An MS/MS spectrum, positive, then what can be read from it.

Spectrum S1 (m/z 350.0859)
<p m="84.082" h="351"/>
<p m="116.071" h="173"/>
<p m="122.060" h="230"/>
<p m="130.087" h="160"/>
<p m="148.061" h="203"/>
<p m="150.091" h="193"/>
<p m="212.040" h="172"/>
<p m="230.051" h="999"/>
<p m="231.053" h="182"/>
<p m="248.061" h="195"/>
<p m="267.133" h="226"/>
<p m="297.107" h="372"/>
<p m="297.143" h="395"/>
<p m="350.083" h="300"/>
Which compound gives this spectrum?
Small ions: 116.071 C5H10NO2+, 84.082 C5H10N+. Often a marker: 84.082 (lysine or pipecolate immonium); isomers are possible. No confident formula. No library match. Retention 0.4 min.

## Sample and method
Source: Mus musculus
Acquired on: Q-Exactive
Preparation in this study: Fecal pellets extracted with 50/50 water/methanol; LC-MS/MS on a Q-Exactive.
Latitude and longitude as deposited: 32.84 N, 117.26 W
Setting: On counter
Genotype: LDLR knockout
Treatment: room air control
Dose: 4 weeks
Extract: 50/50 water/methanol
Medium: high-fat diet
Material: feces
Time: collection 1
Cage: 11
Project: Mouse Fecal Metabolites
Accession: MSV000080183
